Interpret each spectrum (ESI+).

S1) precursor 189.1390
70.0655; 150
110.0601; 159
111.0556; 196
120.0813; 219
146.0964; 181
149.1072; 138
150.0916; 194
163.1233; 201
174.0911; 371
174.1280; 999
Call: Ion formula probably C12H17N2+. Eluted at 164 s.

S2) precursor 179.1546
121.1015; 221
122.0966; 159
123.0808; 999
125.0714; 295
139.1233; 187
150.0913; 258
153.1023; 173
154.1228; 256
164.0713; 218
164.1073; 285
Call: Ion formula C11H19N2+; adduct and structure open. A better scan would help confirm this. Much of the strong signal is not assigned to this ion. Eluted at 166 s.

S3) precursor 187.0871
69.0451; 28 <C3H5N2+>
81.0449; 88 <C4H5N2+>
81.0702; 38
109.0399; 518 <C5H5N2O+>
109.0650; 86 <C7H9O+>
111.0807; 44
123.0807; 26
125.0964; 44
127.0757; 38
187.0871; 999 <C11H11N2O+ precursor>
Call: C11H11N2O+; most likely C11H10N2O as [M+H]+. No structure assigned. Confidence 0.76. Eluted at 169 s.

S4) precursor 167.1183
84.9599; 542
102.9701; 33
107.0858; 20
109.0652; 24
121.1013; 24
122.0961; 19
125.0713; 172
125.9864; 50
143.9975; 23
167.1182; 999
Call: Ion formula C9H15N2O+; adduct and structure open. Eluted at 168 s.

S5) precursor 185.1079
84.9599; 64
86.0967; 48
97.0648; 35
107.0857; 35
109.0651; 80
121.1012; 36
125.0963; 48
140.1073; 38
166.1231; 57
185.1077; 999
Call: Low-mass fragments fit 121.1012 C9H13+, 107.0857 C8H11+. No formula scored well. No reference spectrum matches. Eluted at 167 s.

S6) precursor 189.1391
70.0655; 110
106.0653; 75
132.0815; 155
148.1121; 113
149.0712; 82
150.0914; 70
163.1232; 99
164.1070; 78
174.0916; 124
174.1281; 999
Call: Ion formula probably C12H17N2+. Eluted at 166 s.

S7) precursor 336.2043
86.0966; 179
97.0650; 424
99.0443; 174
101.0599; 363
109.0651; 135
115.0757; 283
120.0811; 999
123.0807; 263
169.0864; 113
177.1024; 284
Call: Low-mass fragments fit 123.0807 C8H11O+, 120.0811 C8H10N+, 115.0757 C6H11O2+, 109.0651 C7H9O+, 101.0599 C5H9O2+, 99.0443 C5H7O2+, 97.0650 C6H9O+, 86.0966 C5H12N+. No formula scored well. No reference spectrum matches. Eluted at 167 s.

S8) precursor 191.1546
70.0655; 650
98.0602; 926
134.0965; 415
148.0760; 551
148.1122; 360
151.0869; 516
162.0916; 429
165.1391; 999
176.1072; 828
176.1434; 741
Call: Ion formula probably C12H19N2+. A better scan would help confirm this. Much of the strong signal is not assigned to this ion. Eluted at 168 s.

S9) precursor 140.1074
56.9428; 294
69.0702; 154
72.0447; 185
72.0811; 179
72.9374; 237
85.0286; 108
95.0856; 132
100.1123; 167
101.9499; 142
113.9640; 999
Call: Ion formula probably C8H14NO+. Much of the strong signal is not assigned to this ion. Eluted at 167 s.

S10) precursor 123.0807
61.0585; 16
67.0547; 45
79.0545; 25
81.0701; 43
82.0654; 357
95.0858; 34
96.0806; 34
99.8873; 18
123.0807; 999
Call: C8H11O+; most likely C8H10O as [M+H]+. No structure assigned. Eluted at 164 s.

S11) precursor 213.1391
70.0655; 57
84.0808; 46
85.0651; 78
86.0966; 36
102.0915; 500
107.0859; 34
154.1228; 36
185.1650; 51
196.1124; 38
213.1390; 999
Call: Ion formula C14H17N2+; adduct and structure open. A better scan would help confirm this. Eluted at 166 s.

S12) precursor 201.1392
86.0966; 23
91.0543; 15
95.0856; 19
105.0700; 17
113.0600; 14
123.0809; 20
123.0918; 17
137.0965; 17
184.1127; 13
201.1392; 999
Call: Ion formula probably C13H17N2+. Eluted at 163 s.

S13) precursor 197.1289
72.0811; 335 <C4H10N+>
84.0445; 423 <C4H6NO+>
86.0600; 388 <C4H8NO+>
86.0968; 809 <C5H12N+>
97.0648; 447 <C6H9O+>
114.0552; 608 <C5H8NO2+>
123.0807; 599 <C8H11O+>
154.1231; 386 <C9H16NO+>
182.0967; 486
182.1179; 999
Call: Ion formula probably C10H17N2O2+. Confidence 0.88. Eluted at 168 s.

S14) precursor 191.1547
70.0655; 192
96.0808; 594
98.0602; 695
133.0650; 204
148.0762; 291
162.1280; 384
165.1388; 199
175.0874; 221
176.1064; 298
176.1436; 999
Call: Ion formula probably C12H19N2+. Much of the strong signal is not assigned to this ion. Eluted at 165 s.

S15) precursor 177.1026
70.0655; 767 <C4H8N+>
82.0653; 818 <C5H8N+>
84.0809; 484 <C5H10N+>
96.0809; 789 <C6H10N+>
109.0760; 656 <C6H9N2+>
112.0759; 541 <C6H10NO+>
134.0972; 934 <C9H12N+>
137.0966; 515 <C9H13O+>
137.1078; 549
162.0915; 999
Call: Ion formula probably C10H13N2O+. Confidence 0.67. Eluted at 170 s.
Chance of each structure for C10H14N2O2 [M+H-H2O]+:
- O=C1C2CCCN2C(=O)C2CCCN12, p=14%
- not listed, p=86%

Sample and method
Organism: Homo sapiens
Mass spectrometer: Q Exactive
Preparation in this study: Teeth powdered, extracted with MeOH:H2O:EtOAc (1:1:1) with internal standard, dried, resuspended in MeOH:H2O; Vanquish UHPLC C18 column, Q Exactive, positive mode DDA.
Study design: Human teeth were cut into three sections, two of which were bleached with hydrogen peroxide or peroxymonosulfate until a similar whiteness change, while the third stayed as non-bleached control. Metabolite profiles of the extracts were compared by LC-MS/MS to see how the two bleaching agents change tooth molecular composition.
Material: tooth crown (enamel and dentin)
Treatment: hydrogen peroxide bleaching
Method: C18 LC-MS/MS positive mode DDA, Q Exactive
Dataset: phase 3 300 human teeth samples
MassIVE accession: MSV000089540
